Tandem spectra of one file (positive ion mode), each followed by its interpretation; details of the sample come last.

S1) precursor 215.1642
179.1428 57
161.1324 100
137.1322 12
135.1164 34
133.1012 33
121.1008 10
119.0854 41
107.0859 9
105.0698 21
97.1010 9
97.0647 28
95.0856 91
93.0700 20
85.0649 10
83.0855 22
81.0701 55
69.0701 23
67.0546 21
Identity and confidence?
Precursor loses 2 H2O to 179.1428, 3 H2O to 161.1324. Ion C12H23O3+, likely [M+H]+ of C12H22O3; structure open. Eluted at 4.1 min.

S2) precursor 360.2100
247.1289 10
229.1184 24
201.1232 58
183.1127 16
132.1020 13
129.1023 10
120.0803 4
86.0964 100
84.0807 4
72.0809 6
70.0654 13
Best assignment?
Small ions: 132.1020 C6H14NO2+, 129.1023 C6H13N2O+, 86.0964 C5H12N+, 72.0809 C4H10N+, 70.0654 C4H8N+. Commonly read as 86.0964 (leucine or isoleucine immonium), though other structures fit. No confident formula. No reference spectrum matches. Eluted at 2.7 min.

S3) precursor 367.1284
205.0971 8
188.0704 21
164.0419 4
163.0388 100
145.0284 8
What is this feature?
[M+H]+ of C20H18N2O5, probably N-Caffeoyltryptophan, O=C(C=Cc1ccc(O)c(O)c1)NC(Cc1c[nH]c2ccccc12)C(=O)O. Likely class: Carboxylic acids and derivatives. Eluted at 3.7 min.
Candidates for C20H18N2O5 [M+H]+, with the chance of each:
N-Caffeoyltryptophan, O=C(C=Cc1ccc(O)c(O)c1)NC(Cc1c[nH]c2ccccc12)C(=O)O: 0.77
NC(Cc1c[nH]c2ccccc12)C(=O)OC(=O)C=Cc1ccc(O)c(O)c1: 0.03
not listed: 0.20

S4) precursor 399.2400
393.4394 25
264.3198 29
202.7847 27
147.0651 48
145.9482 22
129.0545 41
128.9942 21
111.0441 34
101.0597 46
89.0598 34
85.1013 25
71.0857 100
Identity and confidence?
Small ions: 129.0545 C6H9O3+, 111.0441 C6H7O2+, 101.0597 C5H9O2+, 89.0598 C4H9O2+, 71.0857 C5H11+. Commonly read as 89.0598 (polyethylene glycol unit), though other structures fit. No confident formula. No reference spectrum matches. Eluted at 4.2 min.

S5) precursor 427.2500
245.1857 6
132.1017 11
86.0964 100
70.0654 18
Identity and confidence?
Small ions: 132.1017 C6H14NO2+, 86.0964 C5H12N+, 70.0654 C4H8N+. Commonly read as 86.0964 (leucine or isoleucine immonium), 70.0654 (proline immonium), though other structures fit. No confident formula. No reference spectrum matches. Eluted at 3.3 min.

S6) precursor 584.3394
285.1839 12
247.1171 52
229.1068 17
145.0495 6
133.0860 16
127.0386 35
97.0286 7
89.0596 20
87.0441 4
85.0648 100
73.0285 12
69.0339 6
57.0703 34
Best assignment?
[M+NH4]+ of C30H46O10; a weak lead is C=C1C2CCC3C4(C)CC(OC5OC(CO)C(O)C(O)C5OC(=O)CC(C)C)CC(C(=O)O)C4CCC3(C2)C1O or something close to it. Likely class: Prenol lipids. Eluted at 4.2 min.
Candidates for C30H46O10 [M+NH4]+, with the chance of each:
C=C1C2CCC3C4(C)CC(OC5OC(CO)C(O)C(O)C5OC(=O)CC(C)C)CC(C(=O)O)C4CCC3(C2)C1O: 0.33
C=C1C2CCC3C4(C)CC(OC5OC(COC(=O)CC(C)C)C(O)C(O)C5O)CC(C(=O)O)C4CCC3(C2)C1O: 0.14
not listed: 0.53

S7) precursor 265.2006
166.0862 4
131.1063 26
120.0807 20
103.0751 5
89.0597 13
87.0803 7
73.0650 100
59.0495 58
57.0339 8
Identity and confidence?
Small ions: 89.0597 C4H9O2+, 73.0650 C4H9O+, 59.0495 C3H7O+, 57.0339 C3H5O+. Ranked ion formulas (unconfirmed): C13H29O5+ (score 0.90, explains 82%). The first would be C13H28O5 as [M+H]+. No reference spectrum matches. Eluted at 3.4 min.

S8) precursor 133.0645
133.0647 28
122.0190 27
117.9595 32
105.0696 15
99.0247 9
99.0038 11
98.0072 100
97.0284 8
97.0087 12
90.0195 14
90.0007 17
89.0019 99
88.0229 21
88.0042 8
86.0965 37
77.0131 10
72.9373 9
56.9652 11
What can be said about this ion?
Precursor loses CO to 105.0696. Small ions: 105.0696 C8H9+, 86.0965 C5H12N+. Commonly read as 86.0965 (leucine or isoleucine immonium), though other structures fit. No confident formula. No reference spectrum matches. Eluted at 4.5 min.

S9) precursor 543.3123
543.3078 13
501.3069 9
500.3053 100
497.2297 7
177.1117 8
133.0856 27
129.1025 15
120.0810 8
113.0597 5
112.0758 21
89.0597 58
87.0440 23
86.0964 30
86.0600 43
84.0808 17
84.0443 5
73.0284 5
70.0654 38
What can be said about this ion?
Precursor loses HNCO to 500.3053. Small ions: 133.0856 C6H13O3+, 89.0597 C4H9O2+, 86.0964 C5H12N+, 86.0600 C4H8NO+, 70.0654 C4H8N+. Commonly read as 133.0856 (polyethylene glycol unit), 89.0597 (polyethylene glycol unit), 86.0964 (leucine or isoleucine immonium), though other structures fit. Ranked ion formulas (unconfirmed): C23H47N2O12+ (score 0.26, explains 93%). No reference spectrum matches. Eluted at 2.7 min.

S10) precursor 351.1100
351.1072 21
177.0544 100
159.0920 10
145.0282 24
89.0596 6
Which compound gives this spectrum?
Small ions: 159.0920 C10H11N2+, 89.0596 C4H9O2+. Ranked ion formulas (unconfirmed): C17H20ClN2O4+ (score 0.13, explains 75%). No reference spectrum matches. Eluted at 3.2 min.

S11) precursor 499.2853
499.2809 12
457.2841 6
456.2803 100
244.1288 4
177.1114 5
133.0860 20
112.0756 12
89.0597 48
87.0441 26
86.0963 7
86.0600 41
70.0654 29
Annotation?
Precursor loses HNCO to 456.2803. Small ions: 133.0860 C6H13O3+, 89.0597 C4H9O2+, 87.0441 C4H7O2+, 86.0600 C4H8NO+, 70.0654 C4H8N+. Commonly read as 133.0860 (polyethylene glycol unit), 89.0597 (polyethylene glycol unit), 70.0654 (proline immonium), though other structures fit. Ranked ion formulas (unconfirmed): C21H43N2O11+ (score 0.28, explains 81%). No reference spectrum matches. Eluted at 2.6 min.

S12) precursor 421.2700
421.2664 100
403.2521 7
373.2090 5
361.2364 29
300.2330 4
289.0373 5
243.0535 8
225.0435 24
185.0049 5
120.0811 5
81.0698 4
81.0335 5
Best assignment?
Small ions: 120.0811 C8H10N+, 81.0698 C6H9+, 81.0335 C5H5O+. Commonly read as 120.0811 (phenylalanine immonium), though other structures fit. No confident formula. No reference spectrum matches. Eluted at 4.1 min.

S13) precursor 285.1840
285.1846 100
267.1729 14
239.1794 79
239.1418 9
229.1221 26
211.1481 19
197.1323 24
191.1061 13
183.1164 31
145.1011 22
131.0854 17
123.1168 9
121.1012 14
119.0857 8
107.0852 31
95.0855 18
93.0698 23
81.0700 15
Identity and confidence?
Precursor loses H2O to 267.1729, CH2O2 to 239.1794, C2H6O to 239.1418, C4H8 to 229.1221. Small ions: 145.1011 C11H13+, 131.0854 C10H11+, 107.0852 C8H11+, 95.0855 C7H11+, 93.0698 C7H9+. No confident formula. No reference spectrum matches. Eluted at 3.0 min.

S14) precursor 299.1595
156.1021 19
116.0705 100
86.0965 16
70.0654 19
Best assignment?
[M+H]+ of C14H22N2O5; a weak lead is CCC(C)C(NC(=O)C1CO1)C(=O)N1CCCC1C(=O)O or something close to it. Likely class: Carboxylic acids and derivatives. Eluted at 3.3 min.
Candidates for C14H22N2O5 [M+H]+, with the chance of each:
CCC(C)C(NC(=O)C1CO1)C(=O)N1CCCC1C(=O)O: 0.17
CCC(C)C(NC(=O)C(C)=O)C(=O)N1CCCC1C(=O)O (in silico): 0.03
not listed: 0.80

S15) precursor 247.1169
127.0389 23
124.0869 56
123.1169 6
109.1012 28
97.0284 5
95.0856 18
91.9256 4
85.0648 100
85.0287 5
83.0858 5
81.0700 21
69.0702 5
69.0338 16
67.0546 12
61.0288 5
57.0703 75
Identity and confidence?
Precursor loses C6H10O5 to 85.0648, C6H12O6 to 67.0546. Composition C11H19O6+; not identified further. This scan alone may not settle the call. Eluted at 3.9 min.

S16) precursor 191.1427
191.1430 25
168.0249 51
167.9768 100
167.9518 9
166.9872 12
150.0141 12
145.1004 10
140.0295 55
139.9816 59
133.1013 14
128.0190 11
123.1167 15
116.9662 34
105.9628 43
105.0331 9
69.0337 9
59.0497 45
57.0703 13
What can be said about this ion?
Precursor loses C2H6O to 145.1004. Composition C13H19O+; not identified further. This scan alone may not settle the call. Some main peaks are unassigned, so the spectrum may be mixed. Eluted at 4.0 min.

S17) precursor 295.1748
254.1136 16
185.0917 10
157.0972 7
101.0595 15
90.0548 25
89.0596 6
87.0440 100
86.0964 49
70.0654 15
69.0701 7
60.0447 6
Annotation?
Small ions: 101.0595 C5H9O2+, 90.0548 C3H8NO2+, 87.0440 C4H7O2+, 86.0964 C5H12N+, 70.0654 C4H8N+. Commonly read as 86.0964 (leucine or isoleucine immonium), 70.0654 (proline immonium), though other structures fit. No confident formula. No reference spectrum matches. Eluted at 2.7 min.

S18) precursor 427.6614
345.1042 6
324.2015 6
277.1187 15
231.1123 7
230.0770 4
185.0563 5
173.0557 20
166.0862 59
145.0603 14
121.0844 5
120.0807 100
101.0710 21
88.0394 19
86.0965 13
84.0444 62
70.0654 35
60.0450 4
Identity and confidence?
Small ions: 173.0557 C6H9N2O4+, 120.0807 C8H10N+, 101.0710 C4H9N2O+, 84.0444 C4H6NO+, 70.0654 C4H8N+. Commonly read as 120.0807 (phenylalanine immonium), 84.0444 (glutamate or glutamine fragment), 70.0654 (proline immonium), though other structures fit. No confident formula. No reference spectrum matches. Eluted at 1.9 min.

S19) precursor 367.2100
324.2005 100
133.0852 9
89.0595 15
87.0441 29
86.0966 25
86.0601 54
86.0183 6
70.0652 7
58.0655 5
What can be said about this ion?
Small ions: 89.0595 C4H9O2+, 87.0441 C4H7O2+, 86.0966 C5H12N+, 86.0601 C4H8NO+, 70.0652 C4H8N+. Commonly read as 89.0595 (polyethylene glycol unit), 86.0966 (leucine or isoleucine immonium), though other structures fit. No confident formula. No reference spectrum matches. Eluted at 1.8 min.

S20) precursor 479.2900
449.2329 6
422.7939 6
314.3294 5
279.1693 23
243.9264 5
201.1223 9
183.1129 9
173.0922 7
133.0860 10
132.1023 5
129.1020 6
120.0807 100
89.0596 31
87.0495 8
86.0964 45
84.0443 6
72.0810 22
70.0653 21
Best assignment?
Tentative composition C29H39N2O4+. Eluted at 3.3 min.

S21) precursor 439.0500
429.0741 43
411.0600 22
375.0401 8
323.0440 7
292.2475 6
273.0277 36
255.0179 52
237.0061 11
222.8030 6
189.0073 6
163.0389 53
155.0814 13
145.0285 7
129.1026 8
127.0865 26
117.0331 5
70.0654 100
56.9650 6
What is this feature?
Small ions: 155.0814 C7H11N2O2+, 129.1026 C6H13N2O+, 127.0865 C6H11N2O+, 70.0654 C4H8N+. Commonly read as 70.0654 (proline immonium), though other structures fit. No confident formula. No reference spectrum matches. Eluted at 2.0 min.

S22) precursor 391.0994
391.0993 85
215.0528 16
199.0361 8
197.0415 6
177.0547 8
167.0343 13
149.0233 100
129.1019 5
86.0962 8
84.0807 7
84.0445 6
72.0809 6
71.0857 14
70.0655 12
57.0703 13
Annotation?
Small ions: 86.0962 C5H12N+, 84.0807 C5H10N+, 71.0857 C5H11+, 70.0655 C4H8N+, 57.0703 C4H9+. No confident formula. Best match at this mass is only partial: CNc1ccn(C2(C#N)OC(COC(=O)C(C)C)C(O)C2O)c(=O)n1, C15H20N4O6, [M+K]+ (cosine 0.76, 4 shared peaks). Eluted at 2.7 min.

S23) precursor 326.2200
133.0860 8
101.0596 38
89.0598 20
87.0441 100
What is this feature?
Small ions: 133.0860 C6H13O3+, 101.0596 C5H9O2+, 89.0598 C4H9O2+, 87.0441 C4H7O2+. Commonly read as 89.0598 (polyethylene glycol unit), though other structures fit. No confident formula. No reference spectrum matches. Eluted at 3.1 min.

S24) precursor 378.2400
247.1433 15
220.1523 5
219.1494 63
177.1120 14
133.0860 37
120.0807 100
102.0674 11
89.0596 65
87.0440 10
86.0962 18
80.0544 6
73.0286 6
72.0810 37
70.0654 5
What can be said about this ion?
Ion C20H32N3O4+, likely [M+H]+ of C20H31N3O4; structure open. Eluted at 3.2 min.
Candidates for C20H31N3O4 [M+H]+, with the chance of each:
Phe-Val-Leu, CC(C)CC(NC(=O)C(NC(=O)C(N)Cc1ccccc1)C(C)C)C(=O)O: 0.06
Phe-Val-Ile, CCC(C)C(NC(=O)C(NC(=O)C(N)Cc1ccccc1)C(C)C)C(=O)O: 0.05
not listed: 0.89

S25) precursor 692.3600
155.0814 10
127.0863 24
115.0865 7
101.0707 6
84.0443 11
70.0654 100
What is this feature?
Small ions: 155.0814 C7H11N2O2+, 127.0863 C6H11N2O+, 115.0865 C5H11N2O+, 84.0443 C4H6NO+, 70.0654 C4H8N+. Commonly read as 70.0654 (proline immonium), though other structures fit. No confident formula. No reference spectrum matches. Eluted at 2.6 min.

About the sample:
Sample origin: Homo sapiens
Instrument: Q Exactive
Preparation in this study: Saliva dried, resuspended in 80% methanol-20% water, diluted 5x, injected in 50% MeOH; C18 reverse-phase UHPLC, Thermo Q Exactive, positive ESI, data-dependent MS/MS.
Run details: time: 12:00 h; material: saliva; extract: 80% methanol
Study: SEED - Saliva Dataset
